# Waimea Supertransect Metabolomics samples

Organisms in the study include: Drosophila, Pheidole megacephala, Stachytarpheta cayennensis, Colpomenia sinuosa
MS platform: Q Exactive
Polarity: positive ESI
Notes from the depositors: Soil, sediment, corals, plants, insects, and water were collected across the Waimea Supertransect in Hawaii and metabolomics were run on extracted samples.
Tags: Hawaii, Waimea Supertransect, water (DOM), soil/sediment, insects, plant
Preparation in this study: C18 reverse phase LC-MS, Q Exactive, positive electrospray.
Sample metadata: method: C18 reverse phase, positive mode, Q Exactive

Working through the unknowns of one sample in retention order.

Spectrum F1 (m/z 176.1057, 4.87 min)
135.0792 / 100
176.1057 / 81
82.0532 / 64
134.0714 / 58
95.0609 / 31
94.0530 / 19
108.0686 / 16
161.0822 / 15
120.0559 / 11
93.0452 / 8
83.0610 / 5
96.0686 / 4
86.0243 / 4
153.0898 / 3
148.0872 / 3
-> No confident formula. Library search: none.

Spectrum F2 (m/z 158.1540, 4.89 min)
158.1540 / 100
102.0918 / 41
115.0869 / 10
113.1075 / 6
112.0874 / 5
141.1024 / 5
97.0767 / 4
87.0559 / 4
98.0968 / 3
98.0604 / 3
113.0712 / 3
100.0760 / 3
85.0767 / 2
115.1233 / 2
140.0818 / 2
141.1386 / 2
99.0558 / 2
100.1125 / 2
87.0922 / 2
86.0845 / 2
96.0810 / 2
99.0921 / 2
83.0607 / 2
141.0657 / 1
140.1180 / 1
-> Likely formula C9H19NO ([M+H]+, ion C9H20NO+). (p = 0.80).
Peaks: 158.1540 = C9H20NO+ precursor; 102.0918 = C5H12NO+; 100.1125 = C6H14N+; 100.0760 = C5H10NO+; 98.0968 = C6H12N+

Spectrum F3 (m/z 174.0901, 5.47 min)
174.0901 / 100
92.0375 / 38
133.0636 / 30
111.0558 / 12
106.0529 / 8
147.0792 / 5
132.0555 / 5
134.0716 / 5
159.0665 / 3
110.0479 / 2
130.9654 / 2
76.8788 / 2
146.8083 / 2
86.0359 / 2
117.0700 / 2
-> Mass differences fit HCN to 147.0792. Fragments with one fitting formula: 132.0555 C7H6N3+. No confident formula. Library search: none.

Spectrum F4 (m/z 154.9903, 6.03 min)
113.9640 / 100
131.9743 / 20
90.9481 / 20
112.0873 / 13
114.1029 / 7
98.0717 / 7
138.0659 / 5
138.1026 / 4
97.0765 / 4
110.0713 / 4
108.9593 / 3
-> Likely inorganic or metal-containing ion. (p = 0.80)

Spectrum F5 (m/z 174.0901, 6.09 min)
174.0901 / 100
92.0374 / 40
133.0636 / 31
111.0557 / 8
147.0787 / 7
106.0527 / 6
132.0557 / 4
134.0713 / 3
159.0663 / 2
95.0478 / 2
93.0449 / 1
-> Mass differences fit HCN to 147.0787. Fragments with one fitting formula: 132.0557 C7H6N3+. No confident formula. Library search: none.

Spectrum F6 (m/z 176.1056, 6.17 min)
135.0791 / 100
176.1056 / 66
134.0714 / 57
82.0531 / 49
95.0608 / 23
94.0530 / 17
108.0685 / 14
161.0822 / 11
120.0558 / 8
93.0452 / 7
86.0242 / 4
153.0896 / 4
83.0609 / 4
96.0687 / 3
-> Fragments with one fitting formula: 120.0558 C6H6N3+. No confident formula. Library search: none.

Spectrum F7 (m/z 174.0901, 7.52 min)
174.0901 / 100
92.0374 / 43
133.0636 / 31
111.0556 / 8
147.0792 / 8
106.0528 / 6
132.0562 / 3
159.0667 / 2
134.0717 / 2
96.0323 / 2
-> Mass differences fit HCN to 147.0792. No confident formula. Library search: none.

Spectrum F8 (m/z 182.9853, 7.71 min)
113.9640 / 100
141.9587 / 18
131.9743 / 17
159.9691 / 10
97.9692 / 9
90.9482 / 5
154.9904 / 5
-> Likely inorganic or metal-containing ion. (p = 0.80)

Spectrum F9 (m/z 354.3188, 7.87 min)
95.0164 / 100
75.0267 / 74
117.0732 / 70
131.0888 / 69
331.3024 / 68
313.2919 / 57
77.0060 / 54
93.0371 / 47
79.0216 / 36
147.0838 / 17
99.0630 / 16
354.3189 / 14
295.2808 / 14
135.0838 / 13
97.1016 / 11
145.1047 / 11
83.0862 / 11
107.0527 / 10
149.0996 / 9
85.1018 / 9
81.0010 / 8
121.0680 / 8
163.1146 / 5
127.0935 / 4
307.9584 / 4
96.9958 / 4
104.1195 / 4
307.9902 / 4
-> Fragments with one fitting formula: 97.1016 C7H13+, 85.1018 C6H13+, 83.0862 C6H11+. No confident formula. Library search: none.

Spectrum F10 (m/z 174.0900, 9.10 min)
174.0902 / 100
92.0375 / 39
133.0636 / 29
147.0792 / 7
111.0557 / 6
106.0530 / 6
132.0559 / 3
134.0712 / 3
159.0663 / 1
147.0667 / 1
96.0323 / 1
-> Mass differences fit HCN to 147.0792. No confident formula. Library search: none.

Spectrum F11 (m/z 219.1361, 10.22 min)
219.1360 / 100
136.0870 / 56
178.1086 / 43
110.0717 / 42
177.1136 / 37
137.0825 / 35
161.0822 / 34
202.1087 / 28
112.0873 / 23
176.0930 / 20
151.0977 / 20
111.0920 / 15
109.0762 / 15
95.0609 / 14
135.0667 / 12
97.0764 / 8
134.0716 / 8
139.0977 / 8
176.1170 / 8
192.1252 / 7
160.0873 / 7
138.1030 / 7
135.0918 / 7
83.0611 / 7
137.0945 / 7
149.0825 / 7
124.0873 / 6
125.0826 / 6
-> Best ion formula, uncertain: C10H15N6+. (p = 0.74).
Peaks: 219.1360 = C10H15N6+ precursor; 202.1087 = C10H12N5+; 192.1252 = C9H14N5+; 178.1086 = C8H12N5+; 176.0930 = C8H10N5+; 161.0822 = C8H9N4+; 160.0873 = C9H10N3+; 151.0977 = C7H11N4+; 149.0825 = C7H9N4+; 139.0977 = C6H11N4+; 138.1030 = C7H12N3+; 137.0945 = C7H11N3+•; 137.0825 = C6H9N4+; 135.0918 = C8H11N2+; 135.0667 = C6H7N4+; 125.0826 = C5H9N4+; 112.0873 = C5H10N3+; 111.0920 = C6H11N2+; 110.0717 = C5H8N3+; 109.0762 = C6H9N2+; 97.0764 = C5H9N2+; 95.0609 = C5H7N2+; 83.0611 = C4H7N2+

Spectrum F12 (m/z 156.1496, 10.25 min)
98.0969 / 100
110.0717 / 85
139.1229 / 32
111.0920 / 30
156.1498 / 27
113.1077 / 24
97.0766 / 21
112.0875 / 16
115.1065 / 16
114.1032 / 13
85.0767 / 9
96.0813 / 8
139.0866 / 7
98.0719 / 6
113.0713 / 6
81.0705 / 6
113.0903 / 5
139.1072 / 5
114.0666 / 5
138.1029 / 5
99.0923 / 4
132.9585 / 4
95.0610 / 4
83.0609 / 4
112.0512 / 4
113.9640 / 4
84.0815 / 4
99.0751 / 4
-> Likely formula C8H17N3 ([M+H]+, ion C8H18N3+). (p = 0.82).
Peaks: 156.1498 = C8H18N3+ precursor; 139.1229 = C8H15N2+; 114.1032 = C5H12N3+; 113.1077 = C6H13N2+; 112.0875 = C5H10N3+; 111.0920 = C6H11N2+; 99.0923 = C5H11N2+; 98.0969 = C6H12N+; 98.0719 = C4H8N3+; 97.0766 = C5H9N2+; 96.0813 = C6H10N+; 85.0767 = C4H9N2+; 83.0609 = C4H7N2+; 81.0705 = C6H9+

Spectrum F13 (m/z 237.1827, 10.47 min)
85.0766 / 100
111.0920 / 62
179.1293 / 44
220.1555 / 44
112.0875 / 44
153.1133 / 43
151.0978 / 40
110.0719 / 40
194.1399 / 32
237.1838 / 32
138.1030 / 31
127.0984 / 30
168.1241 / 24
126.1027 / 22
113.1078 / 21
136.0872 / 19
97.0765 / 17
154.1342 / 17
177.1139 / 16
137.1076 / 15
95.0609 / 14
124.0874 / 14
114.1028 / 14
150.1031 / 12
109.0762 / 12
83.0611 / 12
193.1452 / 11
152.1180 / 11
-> Best ion formula, uncertain: C11H21N6+. (p = 0.58).
Peaks: 237.1838 = C11H21N6+ precursor; 220.1555 = C11H18N5+; 194.1399 = C9H16N5+; 193.1452 = C10H17N4+; 179.1293 = C9H15N4+; 168.1241 = C7H14N5+; 154.1342 = C8H16N3+; 153.1133 = C7H13N4+; 152.1180 = C8H14N3+; 151.0978 = C7H11N4+; 150.1031 = C8H12N3+; 138.1030 = C7H12N3+; 137.1076 = C8H13N2+; 127.0984 = C5H11N4+; 126.1027 = C6H12N3+; 114.1028 = C5H12N3+; 113.1078 = C6H13N2+; 112.0875 = C5H10N3+; 111.0920 = C6H11N2+; 110.0719 = C5H8N3+; 109.0762 = C6H9N2+; 97.0765 = C5H9N2+; 95.0609 = C5H7N2+; 85.0766 = C4H9N2+; 83.0611 = C4H7N2+

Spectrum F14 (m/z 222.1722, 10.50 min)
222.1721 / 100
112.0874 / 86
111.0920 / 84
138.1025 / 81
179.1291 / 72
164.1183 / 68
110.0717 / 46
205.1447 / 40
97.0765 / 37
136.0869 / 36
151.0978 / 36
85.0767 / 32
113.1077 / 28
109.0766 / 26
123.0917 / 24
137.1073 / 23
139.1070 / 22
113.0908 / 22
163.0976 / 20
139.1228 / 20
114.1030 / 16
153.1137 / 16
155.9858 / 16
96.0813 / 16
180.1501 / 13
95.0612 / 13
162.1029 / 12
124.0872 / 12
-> Best ion formula, uncertain: C11H20N5+. This ion alone may not settle the call. (p = 0.50).
Peaks: 222.1721 = C11H20N5+ precursor; 205.1447 = C11H17N4+; 180.1501 = C10H18N3+; 179.1291 = C9H15N4+; 164.1183 = C9H14N3+; 163.0976 = C8H11N4+; 162.1029 = C9H12N3+; 153.1137 = C7H13N4+; 151.0978 = C7H11N4+; 139.1228 = C8H15N2+; 138.1025 = C7H12N3+; 137.1073 = C8H13N2+; 123.0917 = C7H11N2+; 114.1030 = C5H12N3+; 113.1077 = C6H13N2+; 112.0874 = C5H10N3+; 111.0920 = C6H11N2+; 110.0717 = C5H8N3+; 109.0766 = C6H9N2+; 97.0765 = C5H9N2+; 96.0813 = C6H10N+; 95.0612 = C5H7N2+; 85.0767 = C4H9N2+

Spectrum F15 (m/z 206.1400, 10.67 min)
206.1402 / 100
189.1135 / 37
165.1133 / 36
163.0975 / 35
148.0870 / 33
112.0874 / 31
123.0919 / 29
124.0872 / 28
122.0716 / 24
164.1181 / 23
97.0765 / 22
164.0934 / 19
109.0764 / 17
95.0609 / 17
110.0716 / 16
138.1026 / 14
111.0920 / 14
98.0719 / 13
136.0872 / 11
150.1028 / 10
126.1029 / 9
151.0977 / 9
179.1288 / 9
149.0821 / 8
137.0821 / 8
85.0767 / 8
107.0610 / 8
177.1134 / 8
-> Ion formula C10H16N5+; adduct and structure open. This scan alone may not settle the call. (p = 0.94).
Peaks: 206.1402 = C10H16N5+ precursor; 189.1135 = C10H13N4+; 179.1288 = C9H15N4+; 165.1133 = C8H13N4+; 164.1181 = C9H14N3+; 164.0934 = C7H10N5+; 163.0975 = C8H11N4+; 151.0977 = C7H11N4+; 150.1028 = C8H12N3+; 149.0821 = C7H9N4+; 148.0870 = C8H10N3+; 138.1026 = C7H12N3+; 137.0821 = C6H9N4+; 126.1029 = C6H12N3+; 123.0919 = C7H11N2+; 112.0874 = C5H10N3+; 111.0920 = C6H11N2+; 110.0716 = C5H8N3+; 109.0764 = C6H9N2+; 107.0610 = C6H7N2+; 98.0719 = C4H8N3+; 97.0765 = C5H9N2+; 95.0609 = C5H7N2+; 85.0767 = C4H9N2+

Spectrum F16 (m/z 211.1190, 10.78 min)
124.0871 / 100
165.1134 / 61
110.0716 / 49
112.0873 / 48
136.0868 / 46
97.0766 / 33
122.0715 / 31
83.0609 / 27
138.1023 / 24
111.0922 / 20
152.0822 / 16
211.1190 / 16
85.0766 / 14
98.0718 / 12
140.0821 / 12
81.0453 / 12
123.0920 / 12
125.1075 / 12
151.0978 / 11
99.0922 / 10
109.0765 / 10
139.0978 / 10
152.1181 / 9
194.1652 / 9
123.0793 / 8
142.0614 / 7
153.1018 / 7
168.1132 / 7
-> Likely formula C9H14N4O2 ([M+H]+, ion C9H15N4O2+). (p = 0.81).
Peaks: 211.1190 = C9H15N4O2+ precursor; 168.1132 = C8H14N3O+; 165.1134 = C8H13N4+; 153.1018 = C8H13N2O+; 152.1181 = C8H14N3+; 152.0822 = C7H10N3O+; 151.0978 = C7H11N4+; 142.0614 = C5H8N3O2+; 140.0821 = C6H10N3O+; 139.0978 = C6H11N4+; 138.1023 = C7H12N3+; 125.1075 = C7H13N2+; 123.0920 = C7H11N2+; 112.0873 = C5H10N3+; 111.0922 = C6H11N2+; 110.0716 = C5H8N3+; 109.0765 = C6H9N2+; 99.0922 = C5H11N2+; 98.0718 = C4H8N3+; 97.0766 = C5H9N2+; 85.0766 = C4H9N2+; 83.0609 = C4H7N2+; 81.0453 = C4H5N2+

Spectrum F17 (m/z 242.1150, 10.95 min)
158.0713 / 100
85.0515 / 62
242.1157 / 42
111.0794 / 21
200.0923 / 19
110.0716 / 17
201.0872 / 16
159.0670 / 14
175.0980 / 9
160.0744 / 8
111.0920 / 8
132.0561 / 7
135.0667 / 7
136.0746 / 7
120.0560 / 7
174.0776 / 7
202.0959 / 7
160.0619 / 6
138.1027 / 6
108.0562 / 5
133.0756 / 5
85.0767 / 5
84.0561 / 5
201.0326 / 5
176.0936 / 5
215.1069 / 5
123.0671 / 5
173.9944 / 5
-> Best ion formula, uncertain: C11H12N7+. (p = 0.64).
Peaks: 242.1157 = C11H12N7+ precursor; 176.0936 = C8H10N5+; 175.0980 = C9H11N4+; 174.0776 = C8H8N5+; 160.0619 = C7H6N5+; 159.0670 = C8H7N4+; 158.0713 = C9H8N3+; 135.0667 = C6H7N4+; 133.0756 = C8H9N2+; 132.0561 = C7H6N3+; 123.0671 = C5H7N4+; 120.0560 = C6H6N3+; 110.0716 = C5H8N3+; 108.0562 = C5H6N3+; 84.0561 = C3H6N3+

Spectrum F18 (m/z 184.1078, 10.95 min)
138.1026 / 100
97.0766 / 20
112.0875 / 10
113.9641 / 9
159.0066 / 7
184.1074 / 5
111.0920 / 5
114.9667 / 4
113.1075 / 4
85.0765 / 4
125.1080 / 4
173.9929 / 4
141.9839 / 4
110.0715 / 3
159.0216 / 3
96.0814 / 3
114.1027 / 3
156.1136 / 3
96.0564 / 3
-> Likely formula C8H13N3O2 ([M+H]+, ion C8H14N3O2+). (p = 0.82).
Chance of each structure for C8H13N3O2 [M+H]+: 2-[2-(1H-imidazol-5-yl)ethylamino]propanoic acid, CC(NCCc1cnc[nH]1)C(=O)O: 0.14; 2-(dimethylamino)-3-(1H-imidazol-5-yl)propanoic acid, CN(C)C(Cc1cnc[nH]1)C(=O)O: 0.03; 2-(ethylamino)-3-(1H-imidazol-5-yl)propanoic acid, CCNC(Cc1cnc[nH]1)C(=O)O: 0.03; none of these: 0.80
Peaks: 184.1074 = C8H14N3O2+ precursor; 138.1026 = C7H12N3+; 113.1075 = C6H13N2+; 112.0875 = C5H10N3+; 111.0920 = C6H11N2+; 97.0766 = C5H9N2+

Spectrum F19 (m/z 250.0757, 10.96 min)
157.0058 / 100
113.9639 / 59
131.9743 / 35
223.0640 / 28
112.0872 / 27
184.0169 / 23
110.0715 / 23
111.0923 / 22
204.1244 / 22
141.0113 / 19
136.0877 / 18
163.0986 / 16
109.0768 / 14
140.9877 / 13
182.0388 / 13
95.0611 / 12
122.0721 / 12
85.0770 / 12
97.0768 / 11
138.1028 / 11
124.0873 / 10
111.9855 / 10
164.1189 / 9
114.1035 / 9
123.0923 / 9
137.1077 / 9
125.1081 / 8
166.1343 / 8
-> Likely iron adduct ion: FeC9H19N2ONa+. (p = 0.76)
